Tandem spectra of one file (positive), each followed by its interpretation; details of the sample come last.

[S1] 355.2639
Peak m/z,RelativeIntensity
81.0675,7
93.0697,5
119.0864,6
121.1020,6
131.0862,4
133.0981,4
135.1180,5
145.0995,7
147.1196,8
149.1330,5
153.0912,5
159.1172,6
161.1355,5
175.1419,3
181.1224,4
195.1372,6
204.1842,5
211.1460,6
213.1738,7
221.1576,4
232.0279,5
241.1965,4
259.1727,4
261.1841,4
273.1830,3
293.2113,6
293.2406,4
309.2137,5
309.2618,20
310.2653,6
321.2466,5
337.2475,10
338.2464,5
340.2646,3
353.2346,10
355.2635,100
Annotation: Ion formula probably C24H35O2+. Possibly formed in the source. RT 6.4 min.

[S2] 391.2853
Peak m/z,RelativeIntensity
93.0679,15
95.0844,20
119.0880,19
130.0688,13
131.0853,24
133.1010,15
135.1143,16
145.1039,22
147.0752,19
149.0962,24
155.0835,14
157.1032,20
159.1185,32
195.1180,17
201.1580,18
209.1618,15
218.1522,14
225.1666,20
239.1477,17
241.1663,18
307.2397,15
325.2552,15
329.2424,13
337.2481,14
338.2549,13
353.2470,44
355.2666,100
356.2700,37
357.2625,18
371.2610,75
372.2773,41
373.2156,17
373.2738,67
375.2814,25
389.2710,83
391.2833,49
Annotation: The ion is C24H39O4+. RT 6.1 min.

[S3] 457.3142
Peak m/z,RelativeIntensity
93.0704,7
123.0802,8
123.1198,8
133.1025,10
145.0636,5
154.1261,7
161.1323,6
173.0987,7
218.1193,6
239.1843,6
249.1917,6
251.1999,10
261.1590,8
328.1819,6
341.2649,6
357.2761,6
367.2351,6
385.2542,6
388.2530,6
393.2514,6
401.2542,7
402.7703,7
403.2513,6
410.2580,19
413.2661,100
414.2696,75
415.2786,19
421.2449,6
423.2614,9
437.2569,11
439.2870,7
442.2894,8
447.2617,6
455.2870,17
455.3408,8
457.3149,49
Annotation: Small ions: 133.1025 C10H13+, 93.0704 C7H9+. No formula scored well. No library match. RT 6.2 min.

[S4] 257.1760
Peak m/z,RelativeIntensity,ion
93.0686,6,
95.0864,6,C7H11+
105.0808,5,
109.0332,5,
112.0851,6,
121.0990,14,
123.1138,5,
124.0398,6,
127.9158,6,
129.0708,8,C10H9+
147.1186,23,C11H15+
165.1281,7,C11H17O+
170.0783,6,
175.1097,7,
176.1165,6,
181.0119,5,
184.0755,6,
192.0961,5,
193.1205,8,
203.1870,5,
204.1080,8,
211.1318,9,
212.1286,6,
215.1239,5,
225.1321,11,
228.2301,6,
229.1435,100,C12H21O4+
233.1281,12,
234.1402,6,
237.1427,6,
238.1025,6,
239.1431,7,
239.2059,19,
241.1864,7,
253.0983,7,
257.1761,33,C14H25O4+ precursor
Annotation: Ion formula probably C14H25O4+. This scan alone may not settle the call. Confidence 0.78. RT 6.1 min.
Ranked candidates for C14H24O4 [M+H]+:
  ethyl 5-heptyl-2-oxooxolane-3-carboxylate, CCCCCCCC1CC(C(=O)OCC)C(=O)O1 (15%)
  dimethyl (E)-dodec-2-enedioate, COC(=O)C=CCCCCCCCCC(=O)OC (6%)
  CCOC(=O)C1C(C)(CC(C)C)OC(=O)C1(C)C (5%)
  something else (74%)

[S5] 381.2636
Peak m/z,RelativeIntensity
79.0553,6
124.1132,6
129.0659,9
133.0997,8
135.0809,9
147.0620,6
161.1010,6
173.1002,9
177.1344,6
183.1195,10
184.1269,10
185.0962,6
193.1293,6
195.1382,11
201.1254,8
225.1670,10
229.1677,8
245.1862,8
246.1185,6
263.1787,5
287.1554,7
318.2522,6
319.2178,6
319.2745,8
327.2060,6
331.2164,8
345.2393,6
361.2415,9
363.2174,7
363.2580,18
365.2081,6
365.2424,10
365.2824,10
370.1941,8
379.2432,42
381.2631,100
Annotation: Ion formula probably C22H37O5+. This scan alone may not settle the call. RT 6.4 min.

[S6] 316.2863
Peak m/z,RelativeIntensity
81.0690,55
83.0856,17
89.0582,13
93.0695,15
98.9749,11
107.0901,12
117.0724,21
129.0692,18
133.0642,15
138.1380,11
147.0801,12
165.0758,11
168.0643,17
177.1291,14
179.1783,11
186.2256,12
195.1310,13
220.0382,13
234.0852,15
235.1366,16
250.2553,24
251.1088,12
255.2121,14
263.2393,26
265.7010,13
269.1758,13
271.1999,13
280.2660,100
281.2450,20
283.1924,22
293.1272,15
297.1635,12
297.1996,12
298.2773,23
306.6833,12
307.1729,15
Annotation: The ion is C18H38NO3+. RT 6.0 min.

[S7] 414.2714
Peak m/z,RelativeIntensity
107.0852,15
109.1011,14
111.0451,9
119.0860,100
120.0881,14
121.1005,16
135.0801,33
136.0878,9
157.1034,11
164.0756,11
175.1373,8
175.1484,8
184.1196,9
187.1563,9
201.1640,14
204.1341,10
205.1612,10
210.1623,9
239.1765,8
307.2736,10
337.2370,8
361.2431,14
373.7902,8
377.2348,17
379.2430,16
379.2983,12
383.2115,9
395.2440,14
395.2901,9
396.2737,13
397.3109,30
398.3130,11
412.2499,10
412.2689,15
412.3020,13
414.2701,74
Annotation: Ion formula probably C24H38NaO4+. The selected precursor is its M+1 isotope peak. RT 6.4 min.

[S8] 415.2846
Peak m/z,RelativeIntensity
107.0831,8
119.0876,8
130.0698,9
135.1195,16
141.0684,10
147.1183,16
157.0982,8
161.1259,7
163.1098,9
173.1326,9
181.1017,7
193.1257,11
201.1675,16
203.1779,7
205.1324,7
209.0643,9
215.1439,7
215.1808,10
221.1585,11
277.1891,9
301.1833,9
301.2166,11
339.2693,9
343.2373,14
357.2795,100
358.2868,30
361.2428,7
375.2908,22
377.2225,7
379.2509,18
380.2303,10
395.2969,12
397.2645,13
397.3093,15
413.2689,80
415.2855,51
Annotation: Tentatively Deoxycholic acid, CC(CCC(=O)O)C1CCC2C3CCC4CC(O)CCC4(C)C3CC(O)C12C or a related isomer (C24H40O4, [M+Na]+). RT 6.0 min.

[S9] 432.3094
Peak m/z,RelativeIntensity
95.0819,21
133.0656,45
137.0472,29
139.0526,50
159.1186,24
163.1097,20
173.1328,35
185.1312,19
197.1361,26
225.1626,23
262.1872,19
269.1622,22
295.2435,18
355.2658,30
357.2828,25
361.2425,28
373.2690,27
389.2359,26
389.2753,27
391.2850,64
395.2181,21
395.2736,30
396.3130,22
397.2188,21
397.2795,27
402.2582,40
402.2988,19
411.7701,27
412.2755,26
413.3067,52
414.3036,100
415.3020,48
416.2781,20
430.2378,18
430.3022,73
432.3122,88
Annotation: Ion formula probably C26H42NO4+. This scan alone may not settle the call. RT 6.0 min.

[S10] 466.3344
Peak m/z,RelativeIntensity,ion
75.0275,23,C3H7S+
107.0864,13,C8H11+
111.0467,17,
131.0892,16,C7H15S+
133.1001,13,
135.0775,14,
135.1201,23,
139.0773,13,
145.1020,16,C11H13+
159.1025,12,C8H15O3+
163.1463,23,
173.0955,12,C12H13O+
174.1001,13,
211.1518,13,C13H23S+
223.1637,13,
227.1849,21,C14H27S+
237.1565,13,C14H23NS+•
319.2291,13,
321.2620,19,C21H37S+
330.2089,14,C17H32NO3S+
413.2891,17,C27H41OS+
430.3152,26,C27H44NOS+
431.3184,16,
431.3712,13,
433.2912,17,
447.2390,13,
447.2610,15,
448.2783,17,
448.3246,100,C27H46NO2S+
449.3253,19,
451.3203,14,
463.2730,17,
463.3156,21,
464.2456,17,
464.3319,18,
466.3324,57,C27H48NO3S+ precursor
Annotation: Ion formula probably C27H48NO3S+. This scan alone may not settle the call. Confidence 0.72. RT 6.4 min.

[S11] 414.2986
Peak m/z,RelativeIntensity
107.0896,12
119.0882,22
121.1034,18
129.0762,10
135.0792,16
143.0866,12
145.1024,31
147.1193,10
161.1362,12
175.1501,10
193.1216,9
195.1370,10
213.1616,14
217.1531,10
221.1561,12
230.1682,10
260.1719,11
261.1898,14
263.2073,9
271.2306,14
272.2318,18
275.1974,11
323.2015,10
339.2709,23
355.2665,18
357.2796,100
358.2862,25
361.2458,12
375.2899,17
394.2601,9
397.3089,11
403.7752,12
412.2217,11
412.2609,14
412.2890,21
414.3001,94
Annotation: Small ions: 145.1024 C11H13+, 143.0866 C11H11+. No formula scored well. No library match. RT 6.0 min.

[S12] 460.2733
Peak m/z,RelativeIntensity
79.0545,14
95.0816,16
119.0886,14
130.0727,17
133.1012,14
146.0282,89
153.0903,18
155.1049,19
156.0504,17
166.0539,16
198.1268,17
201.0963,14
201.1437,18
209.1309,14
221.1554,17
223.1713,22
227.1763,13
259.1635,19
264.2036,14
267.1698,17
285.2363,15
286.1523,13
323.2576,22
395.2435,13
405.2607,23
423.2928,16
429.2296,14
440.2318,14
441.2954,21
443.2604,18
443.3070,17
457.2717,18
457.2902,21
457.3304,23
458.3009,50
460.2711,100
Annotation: Mass differences fit CH5N to 429.2296. Small ions: 133.1012 C10H13+, 79.0545 C6H7+. No formula scored well. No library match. RT 6.0 min.

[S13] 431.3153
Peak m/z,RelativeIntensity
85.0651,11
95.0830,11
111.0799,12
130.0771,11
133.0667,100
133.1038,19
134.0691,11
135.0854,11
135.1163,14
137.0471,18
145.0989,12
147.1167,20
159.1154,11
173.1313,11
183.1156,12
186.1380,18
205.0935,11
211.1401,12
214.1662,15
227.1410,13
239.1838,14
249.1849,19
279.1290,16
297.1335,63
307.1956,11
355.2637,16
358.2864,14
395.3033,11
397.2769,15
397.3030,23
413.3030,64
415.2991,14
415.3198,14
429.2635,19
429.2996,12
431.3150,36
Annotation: Ion formula probably C27H43O4+. Some main peaks are unassigned, so the spectrum may be mixed. RT 6.0 min.

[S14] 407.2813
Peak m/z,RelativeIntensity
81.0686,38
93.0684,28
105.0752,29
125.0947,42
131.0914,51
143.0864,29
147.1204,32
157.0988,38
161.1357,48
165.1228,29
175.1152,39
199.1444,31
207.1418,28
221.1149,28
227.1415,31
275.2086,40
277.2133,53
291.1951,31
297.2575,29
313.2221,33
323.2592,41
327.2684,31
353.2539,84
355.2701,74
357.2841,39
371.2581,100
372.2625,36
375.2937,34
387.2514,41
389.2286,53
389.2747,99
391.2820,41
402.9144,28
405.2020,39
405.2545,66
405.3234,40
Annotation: The ion is C24H39O5+. RT 6.1 min.

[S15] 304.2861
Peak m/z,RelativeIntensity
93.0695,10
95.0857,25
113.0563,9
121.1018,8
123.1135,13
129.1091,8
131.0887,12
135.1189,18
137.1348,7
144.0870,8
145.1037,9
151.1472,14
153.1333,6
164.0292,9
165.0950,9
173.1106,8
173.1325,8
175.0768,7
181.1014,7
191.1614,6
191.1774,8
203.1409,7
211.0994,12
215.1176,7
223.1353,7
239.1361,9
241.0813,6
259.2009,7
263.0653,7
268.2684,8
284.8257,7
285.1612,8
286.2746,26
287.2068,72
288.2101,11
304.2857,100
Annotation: Ion formula probably C17H38NO3+. This scan alone may not settle the call. RT 6.4 min.

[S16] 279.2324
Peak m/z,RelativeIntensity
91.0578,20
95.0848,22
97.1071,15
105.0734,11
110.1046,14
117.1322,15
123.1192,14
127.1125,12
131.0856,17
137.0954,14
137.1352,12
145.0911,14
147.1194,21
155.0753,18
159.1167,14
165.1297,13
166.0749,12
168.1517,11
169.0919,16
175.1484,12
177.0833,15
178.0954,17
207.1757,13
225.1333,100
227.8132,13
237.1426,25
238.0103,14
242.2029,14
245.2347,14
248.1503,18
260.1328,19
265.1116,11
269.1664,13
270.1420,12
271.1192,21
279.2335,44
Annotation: Ion formula probably C18H31O2+. Some main peaks are unassigned, so the spectrum may be mixed. RT 6.0 min.

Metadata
Source: Mus musculus
Mass spectrometer: maXis
Preparation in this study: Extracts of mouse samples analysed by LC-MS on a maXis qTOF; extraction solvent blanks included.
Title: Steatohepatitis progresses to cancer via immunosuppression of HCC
Tags: HCC, NAFLD, NASH
